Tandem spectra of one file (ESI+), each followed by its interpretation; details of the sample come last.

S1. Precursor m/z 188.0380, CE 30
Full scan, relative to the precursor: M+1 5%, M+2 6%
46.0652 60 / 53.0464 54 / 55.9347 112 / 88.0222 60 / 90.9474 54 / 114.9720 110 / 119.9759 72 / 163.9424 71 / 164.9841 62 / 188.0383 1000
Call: Likely inorganic or metal-containing ion. Observed at 1.3 min.

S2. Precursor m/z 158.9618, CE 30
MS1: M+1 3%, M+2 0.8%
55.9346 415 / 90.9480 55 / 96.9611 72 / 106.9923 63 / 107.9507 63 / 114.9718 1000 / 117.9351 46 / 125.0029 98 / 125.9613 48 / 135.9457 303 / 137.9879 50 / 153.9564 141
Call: Likely inorganic or metal-containing ion. Observed at 1.3 min.

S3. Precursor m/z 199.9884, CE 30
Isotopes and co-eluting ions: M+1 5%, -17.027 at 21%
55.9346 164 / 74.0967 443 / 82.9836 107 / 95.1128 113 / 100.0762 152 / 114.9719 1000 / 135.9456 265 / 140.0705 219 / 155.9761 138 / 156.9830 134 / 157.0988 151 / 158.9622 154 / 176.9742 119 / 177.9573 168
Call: Likely inorganic or metal-containing ion. Observed at 1.3 min.

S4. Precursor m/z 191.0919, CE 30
45.0337 515 = C2H5O+ / 59.0494 529 = C3H7O+ / 87.0443 1000 = C4H7O2+ / 89.0602 241 = C4H9O2+ / 139.9826 391 / 151.9768 218 / 167.9783 784 / 169.8005 162
Call: Ion formula probably C8H15O5+. Observed at 1.3 min.
Structure candidates for C8H14O5 [M+H]+, most likely first: Diethylene glycol diacetate, CC(=O)OCCOCCOC(C)=O: 13%; other: 87%

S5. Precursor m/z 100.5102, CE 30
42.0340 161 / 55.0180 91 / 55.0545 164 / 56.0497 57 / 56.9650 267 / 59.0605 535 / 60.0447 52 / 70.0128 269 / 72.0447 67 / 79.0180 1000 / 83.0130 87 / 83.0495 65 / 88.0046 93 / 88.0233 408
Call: Unassigned. Observed at 1.3 min.

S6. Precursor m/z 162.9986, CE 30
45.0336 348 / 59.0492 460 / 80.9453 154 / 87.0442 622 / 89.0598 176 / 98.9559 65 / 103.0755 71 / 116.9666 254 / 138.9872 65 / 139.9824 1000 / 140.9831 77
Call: Likely inorganic or metal-containing ion. This scan alone may not settle the call. The spectrum may be mixed. Observed at 1.3 min.

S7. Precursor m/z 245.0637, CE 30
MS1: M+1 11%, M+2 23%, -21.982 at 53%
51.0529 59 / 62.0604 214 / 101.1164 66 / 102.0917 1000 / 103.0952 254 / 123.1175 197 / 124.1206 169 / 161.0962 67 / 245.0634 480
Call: Ion formula C8H14NaO7+; adduct and structure open. Another ion of the same compound would help confirm this. Some main peaks are unassigned, so the spectrum may be mixed. Observed at 1.4 min.

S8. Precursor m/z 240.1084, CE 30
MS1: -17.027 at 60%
55.1209 80 / 89.0595 82 = C4H9O2+ / 103.0393 1000 = C4H7O3+ / 156.5396 84
Call: C8H18NO7+; most likely C8H14O7 as [M+NH4]+. No structure assigned. Likely class: Carboxylic acids and derivatives. Observed at 1.4 min.
Structure candidates for C8H14O7 [M+NH4]+, most likely first: acetyloxymethoxymethoxymethoxymethyl acetate, CC(=O)OCOCOCOCOC(C)=O: 21%; CC(=O)OOCCOCCOOC(C)=O (in silico): 4%; other: 75%

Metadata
Mass spectrometer: Thermo Orbitrap Exploris 120
Group: thermophile
Strain: isolate FR1
Treatment: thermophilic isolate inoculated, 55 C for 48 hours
Material: sterilized milk culture
Method: positive ion mode
Sample: chromatography: Reversed phase; ACQUITY UPLC HSS T3 (150 x 2.1mm,1.8um)
Dataset: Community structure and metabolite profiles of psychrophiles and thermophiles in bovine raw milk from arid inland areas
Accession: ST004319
